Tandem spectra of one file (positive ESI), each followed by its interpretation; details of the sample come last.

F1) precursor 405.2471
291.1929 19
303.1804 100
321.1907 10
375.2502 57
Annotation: Formula candidates: C21H33N4O4+, score 0.36. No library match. Retention 15.7 min.

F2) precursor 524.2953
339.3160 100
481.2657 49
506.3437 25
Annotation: The ion is C24H47NO9P+. Likely class: Glycerophospholipids. A better scan would help confirm this. Confidence 0.96. Retention 16.0 min.

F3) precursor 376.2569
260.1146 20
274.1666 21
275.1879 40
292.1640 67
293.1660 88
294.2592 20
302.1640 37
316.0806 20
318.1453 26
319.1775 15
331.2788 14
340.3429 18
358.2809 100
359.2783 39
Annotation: Best ion formula, uncertain: C21H34N3O3+. A better scan would help confirm this. Retention 16.3 min.

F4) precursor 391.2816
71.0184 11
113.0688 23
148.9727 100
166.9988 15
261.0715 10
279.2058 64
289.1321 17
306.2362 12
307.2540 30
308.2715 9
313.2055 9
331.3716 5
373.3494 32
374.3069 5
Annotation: Best ion formula, uncertain: C24H39O4+. Some main peaks are unassigned, so the spectrum may be mixed. Retention 16.0 min.

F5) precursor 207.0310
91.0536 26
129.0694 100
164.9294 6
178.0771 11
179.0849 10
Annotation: Fragments with one fitting formula: 91.0536 C7H7+. Commonly read as 91.0536 (benzyl or tropylium), though other structures fit. No confident formula. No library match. Retention 16.9 min.

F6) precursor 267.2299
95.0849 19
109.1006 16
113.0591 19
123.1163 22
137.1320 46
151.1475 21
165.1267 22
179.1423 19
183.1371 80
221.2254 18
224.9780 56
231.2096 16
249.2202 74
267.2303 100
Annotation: Ion C17H31O2+, likely [M+H]+ of C17H30O2; structure open. Confidence 0.75. Retention 20.3 min.
Candidates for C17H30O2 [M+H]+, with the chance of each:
  4-dodecyl-2-methyl-2H-furan-5-one, CCCCCCCCCCCCC1=CC(C)OC1=O, p=0.22
  Capensifuranone, CCCC(C)CC(C)CC(C)C1OC(=O)C(C)=C1C, p=0.07
  2-heptyl-4-hexyl-2H-furan-5-one, CCCCCCCC1C=C(CCCCCC)C(=O)O1, p=0.06
  not listed, p=0.65
Peak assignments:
  95.0849 = C7H11+
  109.1006 = C8H13+
  113.0591 = C6H9O2+
  123.1163 = C9H15+
  137.1320 = C10H17+
  151.1475 = C11H19+
  165.1267 = C11H17O+
  179.1423 = C12H19O+
  183.1371 = C11H19O2+
  221.2254 = C16H29+
  231.2096 = C17H27+
  249.2202 = C17H29O+
  267.2303 = C17H31O2+ precursor

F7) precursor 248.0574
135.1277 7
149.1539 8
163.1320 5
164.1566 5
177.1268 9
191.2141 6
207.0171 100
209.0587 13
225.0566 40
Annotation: Reads as siloxane background ion. A better scan would help confirm this. Confidence 0.93. Retention 16.7 min.

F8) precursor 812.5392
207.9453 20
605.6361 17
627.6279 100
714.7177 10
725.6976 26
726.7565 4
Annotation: Best ion formula, uncertain: C44H79NO10P+. A better scan would help confirm this. Some main peaks are unassigned, so the spectrum may be mixed. Retention 16.1 min.

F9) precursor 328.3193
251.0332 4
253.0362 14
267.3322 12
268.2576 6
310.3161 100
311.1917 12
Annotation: Best ion formula, uncertain: C20H42NO2+. Some main peaks are unassigned, so the spectrum may be mixed. Retention 19.0 min.

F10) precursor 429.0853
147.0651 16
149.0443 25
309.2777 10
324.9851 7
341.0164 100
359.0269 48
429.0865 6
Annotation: Reads as siloxane background ion. Confidence 0.95. Retention 20.9 min.

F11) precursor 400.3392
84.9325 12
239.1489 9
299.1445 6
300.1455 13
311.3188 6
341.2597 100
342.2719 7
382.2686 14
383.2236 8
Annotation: Best ion formula, uncertain: C23H46NO4+. Some main peaks are unassigned, so the spectrum may be mixed. Retention 19.4 min.

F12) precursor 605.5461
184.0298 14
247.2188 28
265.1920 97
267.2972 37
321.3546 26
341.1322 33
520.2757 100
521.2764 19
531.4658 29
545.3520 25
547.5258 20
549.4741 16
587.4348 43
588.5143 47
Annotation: The ion is C39H73O4+. A better scan would help confirm this. Retention 19.5 min.

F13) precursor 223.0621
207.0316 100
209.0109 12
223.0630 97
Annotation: Reads as siloxane background ion. Confidence 0.95. Retention 15.8 min.

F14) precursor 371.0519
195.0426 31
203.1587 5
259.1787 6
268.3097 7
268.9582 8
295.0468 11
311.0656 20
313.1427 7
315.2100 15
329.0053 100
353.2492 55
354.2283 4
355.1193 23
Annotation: Reads as metal adduct ion. A better scan would help confirm this. Confidence 0.76. Retention 20.1 min.

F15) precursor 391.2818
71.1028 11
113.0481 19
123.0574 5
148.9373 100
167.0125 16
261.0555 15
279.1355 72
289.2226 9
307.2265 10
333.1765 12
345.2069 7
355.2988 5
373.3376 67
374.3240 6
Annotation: Best ion formula, uncertain: C24H39O4+. Some main peaks are unassigned, so the spectrum may be mixed. Retention 17.1 min.

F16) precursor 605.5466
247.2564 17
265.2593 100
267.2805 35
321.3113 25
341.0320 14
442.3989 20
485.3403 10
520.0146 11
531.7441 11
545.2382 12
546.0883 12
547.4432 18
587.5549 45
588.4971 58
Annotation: The ion is C39H73O4+. A better scan would help confirm this. Retention 18.5 min.

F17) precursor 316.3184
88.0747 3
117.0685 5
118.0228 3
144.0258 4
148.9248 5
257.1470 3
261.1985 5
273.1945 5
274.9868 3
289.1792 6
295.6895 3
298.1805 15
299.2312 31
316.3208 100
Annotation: Best ion formula, uncertain: C19H42NO2+. A better scan would help confirm this. Retention 19.3 min.

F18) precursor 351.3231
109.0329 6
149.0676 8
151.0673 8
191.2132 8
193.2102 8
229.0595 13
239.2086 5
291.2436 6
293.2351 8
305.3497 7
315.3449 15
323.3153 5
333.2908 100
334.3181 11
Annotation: Best ion formula, uncertain: C23H43O2+. A better scan would help confirm this. Some main peaks are unassigned, so the spectrum may be mixed. Retention 18.1 min.

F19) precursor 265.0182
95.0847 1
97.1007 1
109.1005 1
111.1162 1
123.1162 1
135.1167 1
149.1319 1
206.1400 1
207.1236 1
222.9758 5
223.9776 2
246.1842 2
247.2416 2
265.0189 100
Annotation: No confident formula. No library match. Retention 16.8 min.

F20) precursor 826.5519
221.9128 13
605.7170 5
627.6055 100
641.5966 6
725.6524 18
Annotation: Best ion formula, uncertain: C43H82NNaO10P+. Another ion of the same compound would help confirm this. Retention 18.2 min.

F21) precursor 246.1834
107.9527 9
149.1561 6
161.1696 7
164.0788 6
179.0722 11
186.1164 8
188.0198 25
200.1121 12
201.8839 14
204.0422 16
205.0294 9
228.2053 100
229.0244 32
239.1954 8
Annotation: Best ion formula, uncertain: C16H24NO+. Some main peaks are unassigned, so the spectrum may be mixed. Retention 18.9 min.

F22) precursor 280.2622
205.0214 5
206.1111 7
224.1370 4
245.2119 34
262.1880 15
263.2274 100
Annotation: The ion is C18H34NO+. A better scan would help confirm this. Some main peaks are unassigned, so the spectrum may be mixed. Retention 18.7 min.

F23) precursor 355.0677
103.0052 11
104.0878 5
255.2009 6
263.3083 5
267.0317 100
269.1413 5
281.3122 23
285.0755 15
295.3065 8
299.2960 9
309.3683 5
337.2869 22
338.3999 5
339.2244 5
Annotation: Reads as siloxane background ion. A better scan would help confirm this. Confidence 0.93. Retention 15.6 min.

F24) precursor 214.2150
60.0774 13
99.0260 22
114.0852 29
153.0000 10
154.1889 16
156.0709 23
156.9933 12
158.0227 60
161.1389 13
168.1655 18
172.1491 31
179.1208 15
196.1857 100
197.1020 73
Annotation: No confident formula. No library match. Retention 17.6 min.

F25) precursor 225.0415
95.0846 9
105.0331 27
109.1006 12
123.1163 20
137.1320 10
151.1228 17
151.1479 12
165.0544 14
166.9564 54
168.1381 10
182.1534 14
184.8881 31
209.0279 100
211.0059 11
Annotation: No confident formula. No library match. Retention 15.5 min.

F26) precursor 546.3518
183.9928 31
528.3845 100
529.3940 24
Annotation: The ion is C28H53NO7P+. A better scan would help confirm this. Some main peaks are unassigned, so the spectrum may be mixed. Retention 18.5 min.

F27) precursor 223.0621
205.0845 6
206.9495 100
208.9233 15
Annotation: Reads as siloxane background ion. A better scan would help confirm this. Confidence 0.93. Retention 20.6 min.

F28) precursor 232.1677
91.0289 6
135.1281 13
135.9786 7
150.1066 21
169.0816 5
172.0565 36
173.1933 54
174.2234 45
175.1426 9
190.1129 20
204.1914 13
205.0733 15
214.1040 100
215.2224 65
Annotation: Best ion formula, uncertain: C15H22NO+. A better scan would help confirm this. Some main peaks are unassigned, so the spectrum may be mixed. Retention 17.9 min.

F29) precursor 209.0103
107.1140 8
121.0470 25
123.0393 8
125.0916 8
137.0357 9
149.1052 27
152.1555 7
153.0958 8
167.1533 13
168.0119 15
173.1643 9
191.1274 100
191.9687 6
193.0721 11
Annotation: No confident formula. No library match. Retention 16.9 min.

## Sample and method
Species: Homo sapiens
Acquired on: LTQ Orbitrap Velos
Study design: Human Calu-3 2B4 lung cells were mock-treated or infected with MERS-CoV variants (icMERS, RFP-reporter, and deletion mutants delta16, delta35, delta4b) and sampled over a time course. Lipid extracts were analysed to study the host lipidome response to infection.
Material: Calu-3 2B4 cells
Method: lipidomics, positive mode
Time: 0 hours
Treatment: MERS-CoV expressing RFP infection
Data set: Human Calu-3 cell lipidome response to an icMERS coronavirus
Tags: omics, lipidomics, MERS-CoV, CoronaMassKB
